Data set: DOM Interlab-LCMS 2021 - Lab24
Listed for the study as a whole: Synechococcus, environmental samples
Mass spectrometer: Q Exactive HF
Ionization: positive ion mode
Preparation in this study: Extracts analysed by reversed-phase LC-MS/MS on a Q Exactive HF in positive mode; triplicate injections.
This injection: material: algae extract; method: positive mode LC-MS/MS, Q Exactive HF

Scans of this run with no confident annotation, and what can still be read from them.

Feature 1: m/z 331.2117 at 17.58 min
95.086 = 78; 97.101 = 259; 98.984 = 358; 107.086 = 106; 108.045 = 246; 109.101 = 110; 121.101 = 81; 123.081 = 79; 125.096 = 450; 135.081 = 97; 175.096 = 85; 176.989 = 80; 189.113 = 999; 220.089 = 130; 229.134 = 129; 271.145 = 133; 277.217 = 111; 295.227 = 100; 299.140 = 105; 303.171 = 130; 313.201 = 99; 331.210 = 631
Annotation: Small ions: 125.096 C8H13O+, 123.081 C8H11O+, 109.101 C8H13+, 108.045 C6H6NO+, 107.086 C8H11+, 97.101 C7H13+, 95.086 C7H11+.

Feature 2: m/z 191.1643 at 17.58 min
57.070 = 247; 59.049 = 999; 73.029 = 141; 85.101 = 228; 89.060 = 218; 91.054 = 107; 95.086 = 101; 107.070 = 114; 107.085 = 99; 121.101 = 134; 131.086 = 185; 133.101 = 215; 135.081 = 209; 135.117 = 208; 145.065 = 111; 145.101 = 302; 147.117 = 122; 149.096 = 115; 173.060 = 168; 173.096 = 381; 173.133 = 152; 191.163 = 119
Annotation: C10H23O3+; most likely C10H22O3 as [M+H]+. No structure assigned.

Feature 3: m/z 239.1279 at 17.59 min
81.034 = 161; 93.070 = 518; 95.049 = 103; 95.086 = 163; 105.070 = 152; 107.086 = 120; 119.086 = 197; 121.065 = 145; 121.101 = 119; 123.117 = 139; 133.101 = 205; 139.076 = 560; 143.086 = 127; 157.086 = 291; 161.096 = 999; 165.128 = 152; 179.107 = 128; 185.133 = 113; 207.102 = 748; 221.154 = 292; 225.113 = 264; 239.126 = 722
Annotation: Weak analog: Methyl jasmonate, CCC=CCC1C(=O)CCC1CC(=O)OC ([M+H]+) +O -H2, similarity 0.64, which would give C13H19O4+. Formula candidates: C13H19O4+ (91% of fragment height). If right, neutral C13H18O4, [M+H]+. Assuming C13H19O4+: fragments: 225.113 C12H17O4+, 207.102 C12H15O3+, 179.107 C11H15O2+, 165.128 C11H17O+, 161.096 C11H13O+, 157.086 C8H13O3+, 143.086 C11H11+, 139.076 C8H11O2+, 133.101 C10H13+, 123.117 C9H15+, 121.065 C8H9O+, 119.086 C9H11+, 107.086 C8H11+, 105.070 C8H9+, 95.086 C7H11+, 95.049 C6H7O+, 93.070 C7H9+, 81.034 C5H5O+. Losses from the precursor: CH4O to 207.102, C2H4O2 to 179.107, C2H2O3 to 165.128, C6H10O4 to 93.070.

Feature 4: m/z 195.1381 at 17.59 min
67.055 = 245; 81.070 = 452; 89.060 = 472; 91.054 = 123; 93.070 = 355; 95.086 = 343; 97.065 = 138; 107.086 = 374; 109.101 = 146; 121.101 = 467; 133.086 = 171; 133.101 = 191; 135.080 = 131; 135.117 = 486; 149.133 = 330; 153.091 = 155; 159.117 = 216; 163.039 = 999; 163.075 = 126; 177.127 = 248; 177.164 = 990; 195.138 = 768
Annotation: The ion is C12H19O2+.
Fragment ions: 195.138 = C12H19O2+ precursor | 177.127 = C12H17O+ (H2O lost) | 159.117 = C12H15+ (2 H2O lost) | 153.091 = C9H13O2+ (C3H6 lost) | 149.133 = C11H17+ (CH2O2 lost) | 135.117 = C10H15+ (C2H4O2 lost) | 135.080 = C9H11O+ (C3H8O lost) | 133.101 = C10H13+ (C2H6O2 lost) | 109.101 = C8H13+ (C4H6O2 lost) | 107.086 = C8H11+ (C4H8O2 lost) | 97.065 = C6H9O+ (C6H10O lost) | 95.086 = C7H11+ (C5H8O2 lost) | 93.070 = C7H9+ (C5H10O2 lost) | 91.054 = C7H7+ (C5H12O2 lost) | 81.070 = C6H9+ (C6H10O2 lost) | 67.055 = C5H7+ (C7H12O2 lost)

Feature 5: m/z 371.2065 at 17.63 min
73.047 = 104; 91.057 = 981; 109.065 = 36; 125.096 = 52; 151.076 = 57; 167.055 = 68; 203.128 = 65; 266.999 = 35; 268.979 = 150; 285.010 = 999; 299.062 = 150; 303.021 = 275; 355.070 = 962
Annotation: Likely siloxane background ion.

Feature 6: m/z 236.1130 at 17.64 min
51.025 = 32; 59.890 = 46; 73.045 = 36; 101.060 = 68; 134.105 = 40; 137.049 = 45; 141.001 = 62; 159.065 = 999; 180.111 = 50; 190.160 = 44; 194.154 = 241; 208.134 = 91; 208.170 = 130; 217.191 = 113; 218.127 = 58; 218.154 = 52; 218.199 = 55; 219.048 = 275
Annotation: Ion formula probably C9H18NO6+.
Structure candidates for C9H14O6 [M+NH4]+, most likely first: triacetin, CC(=O)OCC(COC(C)=O)OC(C)=O: 0.34 | something else: 0.66
Fragment ions: 159.065 = C7H11O4+ (C2H7NO2 lost) | 101.060 = C5H9O2+ (C4H9NO4 lost)

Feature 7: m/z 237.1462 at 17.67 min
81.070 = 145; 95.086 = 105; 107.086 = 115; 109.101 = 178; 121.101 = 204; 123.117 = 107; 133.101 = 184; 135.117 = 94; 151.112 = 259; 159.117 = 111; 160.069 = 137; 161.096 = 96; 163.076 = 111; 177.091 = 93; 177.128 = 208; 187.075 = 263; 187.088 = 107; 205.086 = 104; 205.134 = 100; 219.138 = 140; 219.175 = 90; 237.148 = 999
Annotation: C12H22NaO3+; most likely C12H22O3 as [M+Na]+. No structure assigned. This ion alone may not settle the call.
Fragment ions: 237.148 = C12H22NaO3+ precursor | 177.128 = C12H17O+ (H5NaO2 lost) | 159.117 = C12H15+ (H7NaO3 lost) | 151.112 = C10H15O+ (C2H7NaO2 lost) | 135.117 = C10H15+ (C2H7NaO3 lost) | 133.101 = C10H13+ (C2H9NaO3 lost) | 123.117 = C9H15+ (C3H7NaO3 lost) | 109.101 = C8H13+ (C4H9NaO3 lost) | 107.086 = C8H11+ (C4H11NaO3 lost) | 95.086 = C7H11+ (C5H11NaO3 lost) | 81.070 = C6H9+ (C6H13NaO3 lost)

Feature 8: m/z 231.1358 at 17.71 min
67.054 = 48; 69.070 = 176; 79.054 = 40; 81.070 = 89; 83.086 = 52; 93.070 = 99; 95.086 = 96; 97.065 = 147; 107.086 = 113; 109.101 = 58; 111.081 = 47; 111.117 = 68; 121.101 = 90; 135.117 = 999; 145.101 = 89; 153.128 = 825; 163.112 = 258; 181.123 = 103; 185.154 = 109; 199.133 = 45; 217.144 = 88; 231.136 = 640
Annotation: C13H20NaO2+; most likely C13H20O2 as [M+Na]+. No structure assigned. This ion alone may not settle the call.
Fragment ions: 231.136 = C13H20NaO2+ precursor | 181.123 = C11H17O2+ (C2H3Na lost) | 163.112 = C11H15O+ (C2H5NaO lost) | 153.128 = C10H17O+ (C3H3NaO lost) | 145.101 = C11H13+ (C2H7NaO2 lost) | 135.117 = C10H15+ (C3H5NaO2 lost) | 111.117 = C8H15+ (C5H5NaO2 lost) | 111.081 = C7H11O+ (C6H9NaO lost) | 109.101 = C8H13+ (C5H7NaO2 lost) | 107.086 = C8H11+ (C5H9NaO2 lost) | 97.065 = C6H9O+ (C7H11NaO lost) | 95.086 = C7H11+ (C6H9NaO2 lost) | 93.070 = C7H9+ (C6H11NaO2 lost) | 83.086 = C6H11+ (C7H9NaO2 lost) | 81.070 = C6H9+ (C7H11NaO2 lost) | 69.070 = C5H9+ (C8H11NaO2 lost) | 67.054 = C5H7+ (C8H13NaO2 lost)

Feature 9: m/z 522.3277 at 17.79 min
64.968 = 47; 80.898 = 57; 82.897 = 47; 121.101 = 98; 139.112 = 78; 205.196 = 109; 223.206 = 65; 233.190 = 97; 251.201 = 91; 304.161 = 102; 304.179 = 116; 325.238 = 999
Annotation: C25H48NO10+; most likely C25H44O10 as [M+NH4]+. No structure assigned.
Fragment ions: 325.238 = C19H33O4+ (C6H15NO6 lost) | 251.201 = C16H27O2+ | 233.190 = C16H25O+ | 223.206 = C15H27O+ | 205.196 = C15H25+ | 139.112 = C9H15O+

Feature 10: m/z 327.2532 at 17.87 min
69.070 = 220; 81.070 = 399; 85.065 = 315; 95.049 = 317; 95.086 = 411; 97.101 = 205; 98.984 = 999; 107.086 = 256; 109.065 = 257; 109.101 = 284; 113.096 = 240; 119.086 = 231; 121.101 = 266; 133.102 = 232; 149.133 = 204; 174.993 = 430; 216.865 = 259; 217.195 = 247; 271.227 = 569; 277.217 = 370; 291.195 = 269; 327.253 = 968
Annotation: Ion formula probably C19H35O4+.
Fragment ions: 327.253 = C19H35O4+ precursor | 277.217 = C18H29O2+ (CH6O2 lost) | 271.227 = C16H31O3+ (C3H4O lost) | 217.195 = C16H25+ (C3H10O4 lost) | 149.133 = C11H17+ (C8H18O4 lost) | 133.102 = C10H13+ (C9H22O4 lost) | 119.086 = C9H11+ | 113.096 = C7H13O+ | 109.101 = C8H13+ | 109.065 = C7H9O+ | 107.086 = C8H11+ | 97.101 = C7H13+ | 95.086 = C7H11+ | 95.049 = C6H7O+ | 85.065 = C5H9O+ | 81.070 = C6H9+ | 69.070 = C5H9+

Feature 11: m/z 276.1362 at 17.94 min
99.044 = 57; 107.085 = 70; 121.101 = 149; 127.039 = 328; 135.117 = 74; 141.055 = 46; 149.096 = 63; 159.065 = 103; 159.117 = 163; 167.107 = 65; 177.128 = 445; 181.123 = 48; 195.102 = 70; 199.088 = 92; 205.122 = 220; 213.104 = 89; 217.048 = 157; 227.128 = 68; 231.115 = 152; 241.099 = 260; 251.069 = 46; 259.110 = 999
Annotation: Formula candidates: C12H23NO4P+ (95% of fragment height); C17H19NNaO+ (68% of fragment height). Assuming C12H23NO4P+: fragments: 259.110 C12H20O4P+, 241.099 C12H18O3P+, 231.115 C11H20O3P+, 177.128 C12H17O+, 149.096 C10H13O+, 135.117 C10H15+, 107.085 C8H11+. Losses from the precursor: NH3 to 259.110, H2O + NH3 to 241.099, CH3NO to 231.115.

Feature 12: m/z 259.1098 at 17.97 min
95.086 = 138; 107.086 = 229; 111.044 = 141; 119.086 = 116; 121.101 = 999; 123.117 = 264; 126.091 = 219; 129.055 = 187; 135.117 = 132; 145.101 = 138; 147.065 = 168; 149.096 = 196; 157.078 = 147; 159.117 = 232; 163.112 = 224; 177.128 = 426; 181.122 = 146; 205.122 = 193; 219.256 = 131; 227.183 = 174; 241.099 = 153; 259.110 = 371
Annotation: Ion formula probably C13H20ClO3+.
Fragment ions: 259.110 = C13H20ClO3+ precursor | 241.099 = C13H18ClO2+ (H2O lost) | 205.122 = C13H17O2+ (H3ClO lost) | 181.122 = C11H17O2+ (C2H3ClO lost) | 177.128 = C12H17O+ (CH3ClO2 lost) | 163.112 = C11H15O+ (C2H5ClO2 lost) | 159.117 = C12H15+ (CH5ClO3 lost) | 157.078 = C9H14Cl+ (C4H6O3 lost) | 149.096 = C10H13O+ (C3H7ClO2 lost) | 145.101 = C11H13+ (C2H7ClO3 lost) | 135.117 = C10H15+ (C3H5ClO3 lost) | 129.055 = C6H9O3+ (C7H11Cl lost) | 123.117 = C9H15+ (C4H5ClO3 lost) | 119.086 = C9H11+ (C4H9ClO3 lost) | 111.044 = C6H7O2+ (C7H13ClO lost) | 107.086 = C8H11+ (C5H9ClO3 lost) | 95.086 = C7H11+ (C6H9ClO3 lost)

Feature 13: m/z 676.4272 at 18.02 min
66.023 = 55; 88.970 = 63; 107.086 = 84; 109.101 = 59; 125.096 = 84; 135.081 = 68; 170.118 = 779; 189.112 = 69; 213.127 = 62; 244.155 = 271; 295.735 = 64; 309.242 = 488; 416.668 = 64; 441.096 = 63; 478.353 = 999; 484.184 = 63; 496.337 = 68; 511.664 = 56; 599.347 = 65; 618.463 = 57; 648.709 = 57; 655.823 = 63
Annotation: Ion formula probably C34H62NO12+.
Fragment ions: 478.353 = C28H48NO5+ (C6H14O7 lost) | 309.242 = C19H33O3+ | 244.155 = C12H22NO4+ | 189.112 = C9H17O4+ | 170.118 = C9H16NO2+ | 135.081 = C9H11O+ | 125.096 = C8H13O+ | 109.101 = C8H13+ | 107.086 = C8H11+

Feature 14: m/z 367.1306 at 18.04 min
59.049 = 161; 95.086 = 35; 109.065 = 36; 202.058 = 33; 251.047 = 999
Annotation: C18H24O6P+; most likely C18H23O6P as [M+H]+. No structure assigned. Class: Organic phosphoric acids and derivatives.
Fragment ions: 251.047 = C12H12O4P+ (C6H12O2 lost) | 59.049 = C3H7O+

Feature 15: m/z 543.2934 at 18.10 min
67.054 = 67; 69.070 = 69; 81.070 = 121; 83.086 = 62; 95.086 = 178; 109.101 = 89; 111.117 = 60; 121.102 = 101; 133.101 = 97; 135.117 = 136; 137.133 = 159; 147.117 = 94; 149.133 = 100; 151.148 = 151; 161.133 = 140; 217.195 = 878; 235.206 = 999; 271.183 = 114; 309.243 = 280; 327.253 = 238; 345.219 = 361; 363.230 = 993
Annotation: Formula candidates: C24H48O11P+ (100% of fragment height); C29H44NaO8+ (96% of fragment height). If right, neutral C24H47O11P, [M+H]+. Assuming C24H48O11P+: main product ions: 363.230 C18H36O5P+, 345.219 C18H34O4P+, 327.253 C19H35O4+, 309.243 C19H33O3+, 235.206 C16H27O+, 217.195 C16H25+, 161.133 C12H17+, 151.148 C11H19+, 149.133 C11H17+, 147.117 C11H15+, 137.133 C10H17+, 135.117 C10H15+, 133.101 C10H13+, 111.117 C8H15+, 109.101 C8H13+, 95.086 C7H11+, 83.086 C6H11+, 81.070 C6H9+, 69.070 C5H9+, 67.054 C5H7+. Losses from the precursor: C6H12O6 to 363.230.

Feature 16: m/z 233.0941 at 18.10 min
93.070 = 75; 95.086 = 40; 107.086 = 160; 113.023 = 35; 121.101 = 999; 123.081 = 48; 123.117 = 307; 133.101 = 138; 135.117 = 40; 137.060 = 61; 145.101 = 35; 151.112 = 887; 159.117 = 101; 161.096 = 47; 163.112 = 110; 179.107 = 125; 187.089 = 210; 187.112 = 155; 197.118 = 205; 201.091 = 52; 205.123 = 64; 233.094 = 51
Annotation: Formula candidates: C11H18ClO3+ (84% of fragment height); C10H18O4P+ (64% of fragment height). Losses from the precursor: HCl to 197.118, CH2O2 to 187.089. Small ions: 151.112 C10H15O+, 137.060 C8H9O2+, 133.101 C10H13+, 123.117 C9H15+, 107.086 C8H11+, 93.070 C7H9+.

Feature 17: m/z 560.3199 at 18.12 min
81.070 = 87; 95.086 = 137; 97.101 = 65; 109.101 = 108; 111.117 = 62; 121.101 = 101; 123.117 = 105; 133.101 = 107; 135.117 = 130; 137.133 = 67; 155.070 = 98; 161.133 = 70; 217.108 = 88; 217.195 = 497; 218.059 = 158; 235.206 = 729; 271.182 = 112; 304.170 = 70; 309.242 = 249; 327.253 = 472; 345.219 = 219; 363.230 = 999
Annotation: Small ions: 161.133 C12H17+, 155.070 C8H11O3+, 137.133 C10H17+, 135.117 C10H15+, 133.101 C10H13+, 123.117 C9H15+, 111.117 C8H15+, 109.101 C8H13+, 97.101 C7H13+, 95.086 C7H11+, 81.070 C6H9+.

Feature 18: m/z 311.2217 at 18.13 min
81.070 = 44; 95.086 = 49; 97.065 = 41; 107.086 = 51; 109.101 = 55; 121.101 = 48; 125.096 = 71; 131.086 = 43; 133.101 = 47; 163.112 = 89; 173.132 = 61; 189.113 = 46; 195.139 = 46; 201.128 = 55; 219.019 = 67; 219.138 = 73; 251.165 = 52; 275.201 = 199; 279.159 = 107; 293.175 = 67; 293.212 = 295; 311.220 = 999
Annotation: Losses from the precursor: H2O to 293.212, 2 H2O to 275.201. Small ions: 163.112 C11H15O+, 133.101 C10H13+, 125.096 C8H13O+, 109.101 C8H13+, 107.086 C8H11+, 97.065 C6H9O+, 95.086 C7H11+, 81.070 C6H9+.

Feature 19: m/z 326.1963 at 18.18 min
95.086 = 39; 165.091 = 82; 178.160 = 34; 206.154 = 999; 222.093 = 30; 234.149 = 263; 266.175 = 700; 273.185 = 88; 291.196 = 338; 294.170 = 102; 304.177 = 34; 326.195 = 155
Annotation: C17H28NO5+; most likely C17H27NO5 as [M+H]+. No structure assigned. Class: Carboxylic acids and derivatives.
Fragment ions: 326.195 = C17H28NO5+ precursor | 294.170 = C16H24NO4+ (CH4O lost) | 266.175 = C15H24NO3+ (C2H4O2 lost) | 234.149 = C14H20NO2+ (C3H8O3 lost) | 206.154 = C13H20NO+ (C4H8O4 lost) | 165.091 = C10H13O2+ (C7H15NO3 lost)

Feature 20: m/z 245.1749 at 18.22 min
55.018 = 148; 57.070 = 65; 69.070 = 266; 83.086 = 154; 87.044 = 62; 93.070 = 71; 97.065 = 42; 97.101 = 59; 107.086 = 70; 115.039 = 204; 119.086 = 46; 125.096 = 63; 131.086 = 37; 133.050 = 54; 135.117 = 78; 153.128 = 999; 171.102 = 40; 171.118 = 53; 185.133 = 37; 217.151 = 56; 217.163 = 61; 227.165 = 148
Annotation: Tentatively the lipid MG 10:1 (C13H24O4, [M+H]+).
Fragment ions: 227.165 = C13H23O3+ (H2O lost) | 153.128 = C10H17O+ (C3H8O3 lost) | 135.117 = C10H15+ (C3H10O4 lost) | 133.050 = C5H9O4+ (C8H16 lost) | 125.096 = C8H13O+ (C5H12O3 lost) | 119.086 = C9H11+ (C4H14O4 lost) | 115.039 = C5H7O3+ (C8H18O lost) | 107.086 = C8H11+ (C5H14O4 lost) | 97.101 = C7H13+ (C6H12O4 lost) | 97.065 = C6H9O+ (C7H16O3 lost) | 93.070 = C7H9+ (C6H16O4 lost) | 87.044 = C4H7O2+ (C9H18O2 lost) | 83.086 = C6H11+ (C7H14O4 lost) | 69.070 = C5H9+ (C8H16O4 lost) | 57.070 = C4H9+ (C9H16O4 lost) | 55.018 = C3H3O+ (C10H22O3 lost)

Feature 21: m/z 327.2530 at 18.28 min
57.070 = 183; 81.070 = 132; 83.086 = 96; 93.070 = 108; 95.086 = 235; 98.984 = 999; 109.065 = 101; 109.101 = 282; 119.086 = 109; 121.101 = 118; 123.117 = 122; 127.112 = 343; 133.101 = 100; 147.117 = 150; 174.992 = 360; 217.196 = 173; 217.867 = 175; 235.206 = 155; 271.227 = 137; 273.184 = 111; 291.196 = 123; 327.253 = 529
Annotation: The ion is C19H35O4+.
Fragment ions: 327.253 = C19H35O4+ precursor | 271.227 = C16H31O3+ (C3H4O lost) | 235.206 = C16H27O+ (C3H8O3 lost) | 217.196 = C16H25+ (C3H10O4 lost) | 147.117 = C11H15+ (C8H20O4 lost) | 133.101 = C10H13+ (C9H22O4 lost) | 127.112 = C8H15O+ | 123.117 = C9H15+ | 119.086 = C9H11+ | 109.101 = C8H13+ | 109.065 = C7H9O+ | 95.086 = C7H11+ | 93.070 = C7H9+ | 83.086 = C6H11+ | 81.070 = C6H9+ | 57.070 = C4H9+

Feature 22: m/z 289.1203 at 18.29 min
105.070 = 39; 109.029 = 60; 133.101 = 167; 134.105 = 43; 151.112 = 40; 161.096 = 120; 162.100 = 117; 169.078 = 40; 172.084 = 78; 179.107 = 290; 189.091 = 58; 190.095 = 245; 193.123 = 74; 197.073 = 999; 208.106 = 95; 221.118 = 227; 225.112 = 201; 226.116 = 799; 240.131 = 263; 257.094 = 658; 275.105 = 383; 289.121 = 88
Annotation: [M+H]+ of C14H21ClO4; a weak lead is COC(=O)C(CCCCCl)(C(=O)OC)C1=CCCC1 or something close to it.
Structure candidates for C14H21ClO4 [M+H]+, most likely first: COC(=O)C(CCCCCl)(C(=O)OC)C1=CCCC1: 0.10 | something else: 0.90
Fragment ions: 289.121 = C14H22ClO4+ precursor | 275.105 = C13H20ClO4+ (CH2 lost) | 257.094 = C13H18ClO3+ (CH4O lost) | 225.112 = C12H17O4+ (C2H5Cl lost) | 221.118 = C13H17O3+ (CH5ClO lost) | 197.073 = C11H14ClO+ (C3H8O3 lost) | 193.123 = C12H17O2+ (C2H5ClO2 lost) | 189.091 = C12H13O2+ (C2H9ClO2 lost) | 179.107 = C11H15O2+ (C3H7ClO2 lost) | 169.078 = C10H14Cl+ (C4H8O4 lost) | 161.096 = C11H13O+ (C3H9ClO3 lost) | 133.101 = C10H13+ (C4H9ClO4 lost) | 109.029 = C6H5O2+ (C8H17ClO2 lost)
